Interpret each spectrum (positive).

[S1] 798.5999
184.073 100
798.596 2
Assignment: Ion formula probably C45H85NO8P+.
Annotated peaks: 798.596: C45H85NO8P+ (precursor) | 184.073: C5H15NO4P+

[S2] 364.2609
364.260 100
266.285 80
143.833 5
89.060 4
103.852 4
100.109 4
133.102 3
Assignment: Ion formula probably C18H39NO4P+.
Annotated peaks: 364.260: C18H39NO4P+ (precursor) | 266.285: C18H36N+

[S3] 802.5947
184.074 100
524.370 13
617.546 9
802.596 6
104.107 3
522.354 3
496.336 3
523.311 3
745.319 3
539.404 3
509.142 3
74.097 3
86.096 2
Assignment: Ion formula probably C44H85NO9P+.
Annotated peaks: 802.596: C44H85NO9P+ (precursor) | 524.370: C26H55NO7P+ | 184.074: C5H15NO4P+

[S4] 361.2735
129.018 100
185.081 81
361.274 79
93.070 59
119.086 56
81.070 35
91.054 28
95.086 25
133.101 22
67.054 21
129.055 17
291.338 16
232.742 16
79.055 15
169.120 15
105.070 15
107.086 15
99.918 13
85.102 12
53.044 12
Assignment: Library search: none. Formula: undetermined. Low-mass fragments fit 133.101 C10H13+, 129.018 C5H5O4+, 119.086 C9H11+, 107.086 C8H11+, 105.070 C8H9+, 95.086 C7H11+, 93.070 C7H9+, 91.054 C7H7+, 85.102 C6H13+, 81.070 C6H9+, 79.055 C6H7+, 67.054 C5H7+. Possible markers: 91.054 (benzyl or tropylium).

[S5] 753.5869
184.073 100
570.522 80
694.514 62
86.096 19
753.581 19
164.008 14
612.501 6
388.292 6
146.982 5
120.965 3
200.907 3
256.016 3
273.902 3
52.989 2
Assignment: Ion formula probably C41H83N2NaO6P+. Likely class: Sphingolipids.
Annotated peaks: 753.581: C41H83N2NaO6P+ (precursor) | 694.514: C38H74NNaO6P+ | 164.008: C2H8NNaO4P+ | 146.982: C2H5NaO4P+ | 86.096: C5H12N+

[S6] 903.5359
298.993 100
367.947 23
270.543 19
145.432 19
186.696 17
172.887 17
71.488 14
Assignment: Ion formula probably C45H85KO13P+. This ion alone may not settle the call.

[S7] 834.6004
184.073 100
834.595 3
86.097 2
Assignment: Likely the lipid PC 40:6 (C48H84NO8P, [M+H]+).
Annotated peaks: 834.595: C48H85NO8P+ (precursor) | 184.073: C5H15NO4P+

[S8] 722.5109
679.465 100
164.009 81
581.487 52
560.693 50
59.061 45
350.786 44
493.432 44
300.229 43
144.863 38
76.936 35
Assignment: Likely the lipid PE O-34:3 (C39H74NO7P, [M+Na]+).

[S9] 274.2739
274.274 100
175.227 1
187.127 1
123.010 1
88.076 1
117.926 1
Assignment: Ion formula probably C16H36NO2+.

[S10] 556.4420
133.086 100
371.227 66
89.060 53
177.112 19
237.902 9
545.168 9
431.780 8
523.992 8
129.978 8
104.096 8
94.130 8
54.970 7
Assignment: [M+NH4]+ of C28H58O9; probably Octaethylene glycol monododecyl ether, CCCCCCCCCCCCOCCOCCOCCOCCOCCOCCOCCOCCO or a near isomer. Likely class: Organooxygen compounds.
Candidates for C28H58O9 [M+NH4]+, with the chance of each: Octaethylene glycol monododecyl ether, CCCCCCCCCCCCOCCOCCOCCOCCOCCOCCOCCOCCO, p=0.73 | something else, p=0.27
Annotated peaks: 371.227: C16H35O9+ | 177.112: C8H17O4+ | 133.086: C6H13O3+ | 89.060: C4H9O2+

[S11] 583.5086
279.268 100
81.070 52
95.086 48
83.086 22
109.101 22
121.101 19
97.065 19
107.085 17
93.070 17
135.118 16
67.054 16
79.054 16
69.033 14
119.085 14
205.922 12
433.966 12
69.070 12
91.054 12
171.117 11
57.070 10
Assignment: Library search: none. Ranked ion formulas (unconfirmed): C39H67O3+, score 0.85. The first would be C39H66O3 as [M+H]+. Assuming C39H67O3+: assigned ions: 279.268 C19H35O+, 171.117 C13H15+, 135.118 C10H15+, 121.101 C9H13+, 119.085 C9H11+, 109.101 C8H13+, 107.085 C8H11+, 97.065 C6H9O+, 95.086 C7H11+, 93.070 C7H9+, 91.054 C7H7+, 83.086 C6H11+, 81.070 C6H9+, 79.054 C6H7+, 69.070 C5H9+, 69.033 C4H5O+, 67.054 C5H7+, 57.070 C4H9+.

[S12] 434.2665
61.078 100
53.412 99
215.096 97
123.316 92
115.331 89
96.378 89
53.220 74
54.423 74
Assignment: The ion is C21H41NO6P+. This ion alone may not settle the call. Much of the strong signal is not assigned to this ion.

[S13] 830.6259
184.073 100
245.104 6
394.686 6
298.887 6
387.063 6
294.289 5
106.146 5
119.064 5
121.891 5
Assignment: Likely the lipid PC 38:2;O (C46H88NO9P, [M+H]+).
Annotated peaks: 184.073: C5H15NO4P+

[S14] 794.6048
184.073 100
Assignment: Ion C46H85NO7P+, likely [M+H]+ of C46H84NO7P; structure open.
Annotated peaks: 184.073: C5H15NO4P+

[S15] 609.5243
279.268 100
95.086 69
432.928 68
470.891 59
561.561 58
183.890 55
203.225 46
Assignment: Ion formula probably C41H69O3+.

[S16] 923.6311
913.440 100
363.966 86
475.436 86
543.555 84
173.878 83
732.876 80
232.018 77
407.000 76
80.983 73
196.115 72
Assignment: Ion formula probably C47H92N2O13P+. This ion alone may not settle the call.

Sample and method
Source: Homo sapiens
Instrument: Thermo Q Exactive Orbitrap
Genotype: THEM6 knockout 1 (CRISPR)
Strain: 22Rv1
Material: prostate cancer cells
Extract: butanol-methanol 1:1
Run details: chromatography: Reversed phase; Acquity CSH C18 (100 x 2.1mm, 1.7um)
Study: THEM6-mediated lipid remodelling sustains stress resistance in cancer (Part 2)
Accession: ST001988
